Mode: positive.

{"title": 1, "z": "1+", "precursor": 458.3146, "x": [85.1015,89.0599,133.0861,151.0966,339.3265,361.3324,366.4097], "RelativeIntensity": [4,23,5,100,24,6,3], "ion": ["C6H13+","C4H9O2+","","C6H15O4+","","C21H45O4+ (loss of H3NO3S)",""]}
ID: [M+NH4]+ of C21H44O7S; a weak lead is 2-[2-(2-pentadecoxyethoxy)ethoxy]ethyl hydrogen sulfate, CCCCCCCCCCCCCCCOCCOCCOCCOS(=O)(=O)O or something close to it. Class: Organic sulfuric acids and derivatives. This scan alone may not settle the call. Estimated probability 0.65. Eluted at 13.1 min.
Structure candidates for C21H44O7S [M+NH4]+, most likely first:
  2-[2-(2-pentadecoxyethoxy)ethoxy]ethyl hydrogen sulfate, CCCCCCCCCCCCCCCOCCOCCOCCOS(=O)(=O)O, p=65%
  something else, p=35%

{"title": 2, "z": "1+", "precursor": 369.3842, "x": [324.3265,369.3854], "RelativeIntensity": [100,58], "ion": ["C21H42NO+ (loss of C2H7N)","C23H49N2O+ (precursor)"]}
ID: Likely Stearamidopropyl dimethylamine, CCCCCCCCCCCCCCCCCC(=O)NCCCN(C)C or a close isomer (C23H48N2O, [M+H]+). Estimated probability 0.81. Eluted at 13.0 min.
Structure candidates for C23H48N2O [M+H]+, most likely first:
  Stearamidopropyl dimethylamine, CCCCCCCCCCCCCCCCCC(=O)NCCCN(C)C, p=81%
  something else, p=19%

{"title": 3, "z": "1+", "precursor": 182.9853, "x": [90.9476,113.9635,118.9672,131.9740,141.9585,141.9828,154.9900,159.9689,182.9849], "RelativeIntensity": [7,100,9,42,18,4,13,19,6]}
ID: Likely inorganic or metal-containing ion. Estimated probability 0.80. Eluted at 13.1 min.

{"title": 4, "z": "1+", "precursor": 430.3895, "x": [164.0834,165.0912,205.1226,311.2948,430.3847], "RelativeIntensity": [13,31,4,100,46], "ion": ["","C10H13O2+","","C20H39O2+","C25H52NO4+ (precursor)"]}
ID: Best ion formula, uncertain: C25H52NO4+. This scan alone may not settle the call. Estimated probability 0.89. Eluted at 12.8 min.

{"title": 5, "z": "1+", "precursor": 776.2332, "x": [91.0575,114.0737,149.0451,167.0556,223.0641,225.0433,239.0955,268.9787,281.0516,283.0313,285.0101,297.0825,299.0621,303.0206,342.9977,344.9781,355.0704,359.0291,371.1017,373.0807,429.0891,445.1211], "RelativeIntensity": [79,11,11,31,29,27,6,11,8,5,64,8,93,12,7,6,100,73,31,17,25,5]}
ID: Likely siloxane background ion. Estimated probability 0.95. Eluted at 12.6 min.

{"title": 6, "z": "1+", "precursor": 752.4825, "x": [85.1014,87.0441,89.0598,117.0909,131.0703,133.0860,177.1124,221.1388,459.2799,655.4990,672.5273], "RelativeIntensity": [13,10,100,5,3,61,18,4,9,13,14], "ion": ["C6H13+","C4H7O2+","C4H9O2+","C6H13O2+","","","C8H17O4+","","C20H43O11+","C34H71O11+ (loss of H3NO3S)",""]}
ID: [M+NH4]+ of C34H70O14S; a weak lead is CCCCCCCCCCCCCCOCCOCCOCCOCCOCCOCCOCCOCCOCCOCCOS(=O)(=O)O or something close to it. Estimated probability 0.57. Eluted at 13.1 min.
Structure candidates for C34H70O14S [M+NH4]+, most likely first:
  CCCCCCCCCCCCCCOCCOCCOCCOCCOCCOCCOCCOCCOCCOCCOS(=O)(=O)O, p=57%
  something else, p=43%

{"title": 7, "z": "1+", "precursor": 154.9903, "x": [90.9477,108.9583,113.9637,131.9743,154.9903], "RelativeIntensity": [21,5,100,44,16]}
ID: Likely inorganic or metal-containing ion. Estimated probability 0.80. Eluted at 13.1 min.

{"title": 8, "z": "1+", "precursor": 708.4568, "x": [85.1013,87.0441,89.0598,117.0912,131.0703,133.0860,177.1122,197.2263,221.1389,283.1754,327.0790,371.2274,383.1417,415.2537,439.2035,495.2664,551.3302,607.3906,611.4726,628.4999,663.4537], "RelativeIntensity": [12,7,100,4,3,63,21,4,5,4,4,4,5,19,11,17,8,8,16,17,5], "ion": ["C6H13+","C4H7O2+","C4H9O2+","C6H13O2+","","","C8H17O4+","","C10H21O5+","","","","","C18H39O10+","","","","","C32H67O10+ (loss of H3NO3S)","",""]}
ID: C32H70NO13S+; most likely C32H66O13S as [M+NH4]+. No structure assigned. Estimated probability 0.83. Eluted at 13.0 min.
Structure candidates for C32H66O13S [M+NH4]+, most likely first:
  CCCCCCCCCCCCCCOCCOCCOCCOCCOCCOCCOCCOCCOCCOS(=O)(=O)O, p=50%
  something else, p=50%

{"title": 9, "z": "1+", "precursor": 620.4042, "x": [85.1014,89.0599,133.0861,177.1125,197.2270,221.1382,239.1494,283.1760,327.2017,523.4208,540.4471], "RelativeIntensity": [10,100,79,20,4,5,5,4,46,27,10], "ion": ["C6H13+","C4H9O2+","","C8H17O4+","C14H29+","C10H21O5+","C10H23O6+","","C14H31O8+","C28H59O8+ (loss of H3NO3S)",""]}
ID: Likely CCCCCCCCCCCCCCOCCOCCOCCOCCOCCOCCOCCOS(=O)(=O)O or a close isomer (C28H58O11S, [M+NH4]+). Class: Organic sulfuric acids and derivatives. Estimated probability 0.71. Eluted at 12.8 min.
Structure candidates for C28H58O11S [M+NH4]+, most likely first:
  CCCCCCCCCCCCCCOCCOCCOCCOCCOCCOCCOCCOS(=O)(=O)O, p=71%
  something else, p=29%

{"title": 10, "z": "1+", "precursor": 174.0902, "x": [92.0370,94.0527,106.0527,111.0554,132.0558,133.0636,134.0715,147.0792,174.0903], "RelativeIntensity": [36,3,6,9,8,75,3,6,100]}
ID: Low-mass fragments fit 132.0558 C7H6N3+. Formula: undetermined. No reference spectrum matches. Eluted at 12.6 min.

{"title": 11, "z": "1+", "precursor": 338.3421, "x": [81.0701,83.0857,85.1013,93.0700,95.0856,97.0649,97.1013,100.0757,107.0856,109.1013,111.0806,111.1169,114.0914,121.1013,123.1169,125.0962,135.1169,149.1326,163.1483,303.3049,321.3155,338.3421], "RelativeIntensity": [45,68,19,18,47,21,71,21,20,31,22,33,24,30,18,14,39,28,15,38,43,100], "ion": ["C6H9+","C6H11+","C6H13+","C7H9+","C7H11+","C6H9O+","C7H13+","C5H10NO+","C8H11+","C8H13+","C7H11O+","C8H15+","C6H12NO+","C9H13+","C9H15+","C8H13O+","C10H15+","C11H17+","C12H19+","C22H39+ (loss of H2O + NH3)","C22H41O+ (loss of NH3)","C22H44NO+ (precursor)"]}
ID: C22H44NO+; most likely C22H43NO as [M+H]+. No structure assigned. Class: Fatty Acyls. Estimated probability 0.98. Eluted at 12.6 min.

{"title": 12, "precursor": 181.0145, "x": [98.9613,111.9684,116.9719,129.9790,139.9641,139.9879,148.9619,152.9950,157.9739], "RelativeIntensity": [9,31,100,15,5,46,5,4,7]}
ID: Likely inorganic or metal-containing ion. Estimated probability 0.80. Eluted at 13.1 min.

{"title": 13, "precursor": 576.3781, "x": [85.1014,89.0598,133.0860,177.1124,195.1233,197.2269,239.1493,283.1755,334.2415,352.2530,479.3946,496.4216], "RelativeIntensity": [9,100,69,24,5,3,4,69,4,4,33,5], "ion": ["C6H13+","C4H9O2+","","C8H17O4+","C8H19O5+","","C10H23O6+","C12H27O7+","","","C26H55O7+ (loss of H3NO3S)",""]}
ID: [M+NH4]+ of C26H54O10S; a weak lead is CCCCCCCCCCCCCCOCCOCCOCCOCCOCCOCCOS(=O)(=O)O or something close to it. Class: Organic sulfuric acids and derivatives. Estimated probability 0.52. Eluted at 12.7 min.
Structure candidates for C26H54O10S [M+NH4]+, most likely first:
  CCCCCCCCCCCCCCOCCOCCOCCOCCOCCOCCOS(=O)(=O)O, p=52%
  something else, p=48%

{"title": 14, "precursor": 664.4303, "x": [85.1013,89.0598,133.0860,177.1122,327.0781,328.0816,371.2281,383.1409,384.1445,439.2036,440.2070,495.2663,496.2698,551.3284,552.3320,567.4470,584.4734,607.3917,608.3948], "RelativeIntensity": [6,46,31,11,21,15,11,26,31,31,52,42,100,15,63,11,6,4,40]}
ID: The ion is C30H66NO12S+. This scan alone may not settle the call. Much of the strong signal is not assigned to this ion. Eluted at 13.1 min.

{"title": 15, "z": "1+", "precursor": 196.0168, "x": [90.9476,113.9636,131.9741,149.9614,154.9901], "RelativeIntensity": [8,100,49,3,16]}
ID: Likely inorganic or metal-containing ion. Estimated probability 0.80. Eluted at 13.1 min.

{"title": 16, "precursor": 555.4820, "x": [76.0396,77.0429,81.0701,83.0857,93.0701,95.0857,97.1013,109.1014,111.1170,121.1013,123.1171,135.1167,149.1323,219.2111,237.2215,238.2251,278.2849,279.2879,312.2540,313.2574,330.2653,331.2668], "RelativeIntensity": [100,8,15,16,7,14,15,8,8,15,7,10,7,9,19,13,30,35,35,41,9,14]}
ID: [M+H]+ of C33H63NO5; a weak lead is CC(C)CCCCCCCCCCCC(=O)OC(CCCCCCCCCCC(C)C)CC(=O)NCC(=O)O or something close to it. Class: Carboxylic acids and derivatives. What was isolated is the M+1 isotope of that ion. Estimated probability 0.51. Eluted at 12.8 min.

{"title": 17, "z": "1+", "precursor": 680.4803, "x": [327.0784,383.1412,439.2035,495.2662,551.3286,607.3917,663.4545], "RelativeIntensity": [15,33,59,100,45,41,24], "ion": ["C18H16O4P+","C22H24O4P+","C26H32O4P+","C30H40O4P+","C34H48O4P+","C38H56O4P+ (loss of C4H11N)","C42H64O4P+ (loss of NH3)"]}
ID: Likely Tris(2,4-di-tert-butylphenyl)phosphate, CC(C)(C)c1ccc(OP(=O)(Oc2ccc(C(C)(C)C)cc2C(C)(C)C)Oc2ccc(C(C)(C)C)cc2C(C)(C)C)c(C(C)(C)C)c1 (C42H63O4P, [M+NH4]+). Class: Organic phosphoric acids and derivatives. Estimated probability 0.84. Eluted at 13.0 min.
Structure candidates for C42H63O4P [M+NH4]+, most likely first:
  Tris(2,4-di-tert-butylphenyl)phosphate, CC(C)(C)c1ccc(OP(=O)(Oc2ccc(C(C)(C)C)cc2C(C)(C)C)Oc2ccc(C(C)(C)C)cc2C(C)(C)C)c(C(C)(C)C)c1, p=84%
  something else, p=16%

{"title": 18, "z": "1+", "precursor": 628.4994, "x": [85.1014,87.0442,89.0599,104.9618,117.0909,130.0865,131.0704,133.0860,177.1123,197.2271,221.1379,283.1743,294.2405,356.2239,374.2343,398.2345,415.2534,530.4890,546.4040,610.4476,611.4736], "RelativeIntensity": [14,6,100,3,4,3,3,78,25,4,5,3,7,6,6,3,12,3,3,7,6], "ion": ["C6H13+","C4H7O2+","C4H9O2+","","","","","","C8H17O4+","","C10H21O5+","","","","","","C18H39O10+","","","","C32H67O10+ (loss of NH3)"]}
ID: C32H70NO10+; most likely C32H66O10 as [M+NH4]+. No structure assigned. Class: Organooxygen compounds. Estimated probability 0.94. Eluted at 13.1 min.
Structure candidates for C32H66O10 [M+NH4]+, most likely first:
  CCCCCCCCCCCCCCOCCOCCOCCOCCOCCOCCOCCOCCOCCO, p=30%
  something else, p=70%

{"title": 19, "z": "1+", "precursor": 496.4212, "x": [83.0859,85.1014,87.0443,89.0599,97.1018,107.0705,117.0913,121.0649,133.0861,165.0912,177.1124,195.1234,227.1284,239.1494,283.1755,414.3224,479.3969], "RelativeIntensity": [4,23,3,100,4,4,3,9,68,7,23,4,19,4,31,3,11], "ion": ["C6H11+","C6H13+","","","","C4H11O3+","","C8H9O+","","C10H13O2+","","","C12H19O4+","","C12H27O7+","",""]}
ID: [M+NH4]+ of C26H54O7; a weak lead is 3,6,9,12,15,18-Hexaoxadotriacontan-1-ol, CCCCCCCCCCCCCCOCCOCCOCCOCCOCCOCCO or something close to it. Class: Organooxygen compounds. Estimated probability 0.52. Eluted at 12.5 min.
Structure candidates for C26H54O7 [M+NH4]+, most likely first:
  3,6,9,12,15,18-Hexaoxadotriacontan-1-ol, CCCCCCCCCCCCCCOCCOCCOCCOCCOCCOCCO, p=35%
  something else, p=65%

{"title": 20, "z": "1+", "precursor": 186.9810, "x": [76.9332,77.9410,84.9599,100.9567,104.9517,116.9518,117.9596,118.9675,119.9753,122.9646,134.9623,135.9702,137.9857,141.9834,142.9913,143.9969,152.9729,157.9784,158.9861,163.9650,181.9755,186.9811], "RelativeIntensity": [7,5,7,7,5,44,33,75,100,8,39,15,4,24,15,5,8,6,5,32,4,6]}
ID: Likely inorganic or metal-containing ion. Estimated probability 0.80. Eluted at 13.1 min.

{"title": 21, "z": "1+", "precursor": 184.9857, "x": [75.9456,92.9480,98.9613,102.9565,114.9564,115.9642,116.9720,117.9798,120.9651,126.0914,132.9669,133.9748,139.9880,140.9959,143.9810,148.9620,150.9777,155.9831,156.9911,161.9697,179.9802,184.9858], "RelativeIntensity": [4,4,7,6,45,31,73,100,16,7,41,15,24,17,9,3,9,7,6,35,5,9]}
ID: Likely inorganic or metal-containing ion. Estimated probability 0.80. Eluted at 12.8 min.

{"title": 22, "z": "1+", "precursor": 332.3312, "x": [91.0543,119.0857,212.2375,214.2531,267.8722,285.8843,332.3315], "RelativeIntensity": [8,100,13,3,4,4,54], "ion": ["C7H7+","C9H11+","C14H30N+","","","","C23H42N+ (precursor)"]}
ID: Likely dodecyl-[(4-ethylphenyl)methyl]-dimethylazanium, CCCCCCCCCCCC[N+](C)(C)Cc1ccc(CC)cc1 or a close isomer (C23H42N, [M]+). Class: Benzene and substituted derivatives. Estimated probability 0.71. Eluted at 13.1 min.
Structure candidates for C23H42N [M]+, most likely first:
  dodecyl-[(4-ethylphenyl)methyl]-dimethylazanium, CCCCCCCCCCCC[N+](C)(C)Cc1ccc(CC)cc1, p=71%
  something else, p=29%

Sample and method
Source given for the study: environmental samples
Instrument: Q Exactive
Material: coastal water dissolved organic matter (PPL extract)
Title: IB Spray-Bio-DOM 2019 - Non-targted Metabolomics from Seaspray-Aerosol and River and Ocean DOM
